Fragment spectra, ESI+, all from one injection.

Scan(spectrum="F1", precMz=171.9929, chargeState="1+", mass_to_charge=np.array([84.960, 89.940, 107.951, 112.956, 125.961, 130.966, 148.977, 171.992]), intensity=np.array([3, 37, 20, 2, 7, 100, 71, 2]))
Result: Likely inorganic or metal-containing ion. (p = 0.80). It comes off at 2.3 min.

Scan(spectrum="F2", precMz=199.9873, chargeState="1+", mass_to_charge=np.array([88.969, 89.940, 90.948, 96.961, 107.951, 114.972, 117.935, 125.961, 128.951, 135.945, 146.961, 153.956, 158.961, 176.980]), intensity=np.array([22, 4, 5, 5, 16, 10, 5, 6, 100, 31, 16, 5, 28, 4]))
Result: Likely inorganic or metal-containing ion. (p = 0.80). It comes off at 2.3 min.

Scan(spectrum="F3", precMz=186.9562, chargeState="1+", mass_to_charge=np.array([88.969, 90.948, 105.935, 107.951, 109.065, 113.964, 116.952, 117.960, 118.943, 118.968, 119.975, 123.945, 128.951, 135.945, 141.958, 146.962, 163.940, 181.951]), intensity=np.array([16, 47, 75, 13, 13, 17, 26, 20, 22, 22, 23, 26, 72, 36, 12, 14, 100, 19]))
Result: Likely inorganic or metal-containing ion. (p = 0.80). It comes off at 2.3 min.

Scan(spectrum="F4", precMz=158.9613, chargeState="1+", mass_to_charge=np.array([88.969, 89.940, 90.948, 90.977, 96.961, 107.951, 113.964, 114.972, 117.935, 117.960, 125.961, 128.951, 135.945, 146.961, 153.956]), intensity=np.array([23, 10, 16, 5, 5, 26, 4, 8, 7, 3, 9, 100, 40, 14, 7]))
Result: Likely inorganic or metal-containing ion. (p = 0.80). It comes off at 2.3 min.

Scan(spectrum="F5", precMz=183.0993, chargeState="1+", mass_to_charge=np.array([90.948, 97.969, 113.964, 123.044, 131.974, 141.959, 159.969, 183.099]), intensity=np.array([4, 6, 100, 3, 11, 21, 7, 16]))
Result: Likely inorganic or metal-containing ion. (p = 0.80). It comes off at 2.3 min.

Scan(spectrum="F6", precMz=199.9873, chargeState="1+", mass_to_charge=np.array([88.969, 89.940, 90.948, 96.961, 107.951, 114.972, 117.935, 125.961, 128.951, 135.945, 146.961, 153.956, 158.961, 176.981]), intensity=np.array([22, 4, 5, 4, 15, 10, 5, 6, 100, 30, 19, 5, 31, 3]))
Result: Likely inorganic or metal-containing ion. (p = 0.80). It comes off at 2.4 min.

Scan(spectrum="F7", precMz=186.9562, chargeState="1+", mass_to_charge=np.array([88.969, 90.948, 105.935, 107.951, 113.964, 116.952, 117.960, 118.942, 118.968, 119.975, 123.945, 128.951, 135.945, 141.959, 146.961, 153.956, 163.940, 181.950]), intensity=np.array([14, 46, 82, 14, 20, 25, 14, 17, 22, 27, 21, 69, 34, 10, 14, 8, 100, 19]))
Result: Likely inorganic or metal-containing ion. (p = 0.80). It comes off at 2.4 min.

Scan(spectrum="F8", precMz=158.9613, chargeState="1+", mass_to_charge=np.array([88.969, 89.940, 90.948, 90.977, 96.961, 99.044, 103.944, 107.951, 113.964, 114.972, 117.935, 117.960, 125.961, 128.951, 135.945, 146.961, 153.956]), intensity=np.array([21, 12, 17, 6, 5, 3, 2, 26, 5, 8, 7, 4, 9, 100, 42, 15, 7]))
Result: Likely inorganic or metal-containing ion. (p = 0.80). It comes off at 2.4 min.

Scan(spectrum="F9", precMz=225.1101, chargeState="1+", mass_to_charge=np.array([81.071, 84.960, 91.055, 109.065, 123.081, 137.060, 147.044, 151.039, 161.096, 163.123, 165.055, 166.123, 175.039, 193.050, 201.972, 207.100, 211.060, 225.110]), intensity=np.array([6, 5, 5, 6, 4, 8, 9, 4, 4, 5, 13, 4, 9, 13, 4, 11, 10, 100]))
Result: Best ion formula, uncertain: C10H18NaO4+. The call may need more than this one scan. It comes off at 2.4 min.

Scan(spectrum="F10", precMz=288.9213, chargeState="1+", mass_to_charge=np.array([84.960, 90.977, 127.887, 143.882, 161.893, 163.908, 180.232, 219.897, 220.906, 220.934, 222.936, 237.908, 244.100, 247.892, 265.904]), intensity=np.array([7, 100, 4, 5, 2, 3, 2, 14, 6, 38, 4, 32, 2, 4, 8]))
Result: Likely inorganic or metal-containing ion. (p = 0.80). It comes off at 2.5 min.

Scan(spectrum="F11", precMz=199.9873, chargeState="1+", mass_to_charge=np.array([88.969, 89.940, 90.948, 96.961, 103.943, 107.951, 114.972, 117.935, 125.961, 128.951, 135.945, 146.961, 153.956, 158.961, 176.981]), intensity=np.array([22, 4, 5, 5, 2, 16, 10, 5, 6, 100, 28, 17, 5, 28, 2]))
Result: Likely inorganic or metal-containing ion. (p = 0.80). It comes off at 2.5 min.

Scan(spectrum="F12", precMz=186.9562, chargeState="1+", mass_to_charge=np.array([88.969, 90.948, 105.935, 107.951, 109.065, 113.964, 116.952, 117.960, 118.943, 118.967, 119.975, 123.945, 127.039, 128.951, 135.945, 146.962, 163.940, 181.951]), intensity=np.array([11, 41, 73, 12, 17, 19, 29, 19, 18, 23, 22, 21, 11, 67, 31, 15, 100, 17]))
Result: Likely inorganic or metal-containing ion. (p = 0.80). It comes off at 2.5 min.

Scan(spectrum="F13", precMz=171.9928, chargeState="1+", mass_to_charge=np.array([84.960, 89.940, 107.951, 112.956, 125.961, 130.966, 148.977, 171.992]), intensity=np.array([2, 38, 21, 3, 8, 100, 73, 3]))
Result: Likely inorganic or metal-containing ion. (p = 0.80). It comes off at 2.5 min.

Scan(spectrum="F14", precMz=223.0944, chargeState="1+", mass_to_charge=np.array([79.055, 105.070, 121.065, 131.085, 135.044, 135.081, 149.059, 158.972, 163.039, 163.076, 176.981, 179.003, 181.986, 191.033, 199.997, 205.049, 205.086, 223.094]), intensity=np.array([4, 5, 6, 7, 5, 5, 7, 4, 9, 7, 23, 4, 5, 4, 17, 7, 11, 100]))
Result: By mass alone: 79.055 C6H7+. It comes off at 2.5 min.

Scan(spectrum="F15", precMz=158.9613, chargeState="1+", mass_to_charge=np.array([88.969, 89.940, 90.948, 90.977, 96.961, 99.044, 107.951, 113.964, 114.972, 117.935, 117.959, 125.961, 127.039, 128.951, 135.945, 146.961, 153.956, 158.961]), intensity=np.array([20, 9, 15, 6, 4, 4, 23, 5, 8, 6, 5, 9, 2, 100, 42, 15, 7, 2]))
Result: Likely inorganic or metal-containing ion. (p = 0.80). It comes off at 2.5 min.

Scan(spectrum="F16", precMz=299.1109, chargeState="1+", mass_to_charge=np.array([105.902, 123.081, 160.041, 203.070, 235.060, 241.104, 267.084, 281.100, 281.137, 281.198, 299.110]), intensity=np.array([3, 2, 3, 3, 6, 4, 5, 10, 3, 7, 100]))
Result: Best ion formula, uncertain: C12H20NaO7+. (p = 0.87). It comes off at 2.5 min.
Fragment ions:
- m/z 299.110 C12H20NaO7+ (precursor)
- m/z 281.100 C12H18NaO6+ (H2O lost)
- m/z 267.084 C11H16NaO6+ (CH4O lost)
- m/z 241.104 C10H18NaO5+ (C2H2O2 lost)
- m/z 203.070 C12H11O3+ (H9NaO4 lost)
- m/z 123.081 C8H11O+ (C4H9NaO6 lost)

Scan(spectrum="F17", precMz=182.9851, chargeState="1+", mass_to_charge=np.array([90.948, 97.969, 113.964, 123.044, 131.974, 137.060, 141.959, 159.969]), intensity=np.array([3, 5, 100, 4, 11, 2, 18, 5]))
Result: Likely inorganic or metal-containing ion. (p = 0.80). It comes off at 2.5 min.

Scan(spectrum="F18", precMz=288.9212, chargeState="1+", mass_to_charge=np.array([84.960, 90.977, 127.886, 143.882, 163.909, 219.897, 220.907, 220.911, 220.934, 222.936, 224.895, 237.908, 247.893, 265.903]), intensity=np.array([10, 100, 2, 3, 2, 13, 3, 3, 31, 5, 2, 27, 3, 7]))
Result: Likely inorganic or metal-containing ion. (p = 0.80). It comes off at 2.5 min.

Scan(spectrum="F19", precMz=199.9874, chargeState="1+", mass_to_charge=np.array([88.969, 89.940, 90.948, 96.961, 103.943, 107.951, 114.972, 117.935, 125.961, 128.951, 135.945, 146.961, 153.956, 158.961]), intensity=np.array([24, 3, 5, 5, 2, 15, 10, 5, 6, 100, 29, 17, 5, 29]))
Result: Likely inorganic or metal-containing ion. (p = 0.80). It comes off at 2.6 min.

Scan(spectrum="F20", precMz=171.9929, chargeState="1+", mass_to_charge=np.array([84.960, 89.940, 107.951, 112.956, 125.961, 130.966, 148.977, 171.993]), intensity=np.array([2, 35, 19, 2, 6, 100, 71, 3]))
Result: Likely inorganic or metal-containing ion. (p = 0.80). It comes off at 2.6 min.

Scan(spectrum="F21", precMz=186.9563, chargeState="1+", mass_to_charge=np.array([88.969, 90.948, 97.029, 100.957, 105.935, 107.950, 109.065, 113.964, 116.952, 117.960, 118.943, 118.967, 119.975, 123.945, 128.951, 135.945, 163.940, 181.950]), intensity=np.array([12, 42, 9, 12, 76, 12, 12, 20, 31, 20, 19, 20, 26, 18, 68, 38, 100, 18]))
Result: Likely inorganic or metal-containing ion. (p = 0.80). It comes off at 2.6 min.

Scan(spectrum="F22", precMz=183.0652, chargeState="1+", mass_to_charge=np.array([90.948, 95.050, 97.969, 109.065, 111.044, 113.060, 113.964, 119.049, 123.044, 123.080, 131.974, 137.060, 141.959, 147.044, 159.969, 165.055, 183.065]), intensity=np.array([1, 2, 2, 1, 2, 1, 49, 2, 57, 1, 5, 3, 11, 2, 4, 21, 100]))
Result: Likely formula C9H10O4 ([M+H]+, ion C9H11O4+). (p = 0.80). It comes off at 2.6 min.
Fragment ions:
- m/z 183.065 C9H11O4+ (precursor)
- m/z 165.055 C9H9O3+ (H2O lost)
- m/z 137.060 C8H9O2+ (CH2O2 lost)
- m/z 123.044 C7H7O2+ (C2H4O2 lost)
Chance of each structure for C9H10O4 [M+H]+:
- Dihydrocaffeic acid, O=C(O)CCc1ccc(O)c(O)c1: 0.13
- COC(=O)Cc1ccc(O)c(O)c1: 0.03
- not listed: 0.84

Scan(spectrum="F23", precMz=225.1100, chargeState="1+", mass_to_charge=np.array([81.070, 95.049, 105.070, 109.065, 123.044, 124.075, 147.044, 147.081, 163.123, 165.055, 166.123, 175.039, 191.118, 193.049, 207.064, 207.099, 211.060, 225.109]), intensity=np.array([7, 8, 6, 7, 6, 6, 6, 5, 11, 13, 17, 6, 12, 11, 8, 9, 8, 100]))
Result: Best ion formula, uncertain: C10H18NaO4+. The call may need more than this one scan. It comes off at 2.6 min.

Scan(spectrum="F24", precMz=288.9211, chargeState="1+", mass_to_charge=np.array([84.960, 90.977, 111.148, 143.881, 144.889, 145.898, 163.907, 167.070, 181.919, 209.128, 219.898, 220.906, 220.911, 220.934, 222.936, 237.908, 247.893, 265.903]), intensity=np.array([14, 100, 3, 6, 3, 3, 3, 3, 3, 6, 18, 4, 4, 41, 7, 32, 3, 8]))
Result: Likely inorganic or metal-containing ion. (p = 0.80). It comes off at 2.6 min.

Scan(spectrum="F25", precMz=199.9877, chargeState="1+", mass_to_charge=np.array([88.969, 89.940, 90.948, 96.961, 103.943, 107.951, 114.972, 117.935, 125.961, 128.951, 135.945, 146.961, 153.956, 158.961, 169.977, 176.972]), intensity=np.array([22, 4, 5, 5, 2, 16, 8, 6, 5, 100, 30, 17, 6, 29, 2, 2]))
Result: Likely inorganic or metal-containing ion. (p = 0.80). It comes off at 2.6 min.

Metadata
Organism: Stachytarpheta cayennensis
Instrument: Q Exactive
Preparation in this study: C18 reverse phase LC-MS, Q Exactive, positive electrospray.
Sample: latitude and longitude as deposited: 21.64 N, 158.07 W; material: plant; extract: methanol-water (4:1); method: C18 reverse phase, positive mode, Q Exactive
Study: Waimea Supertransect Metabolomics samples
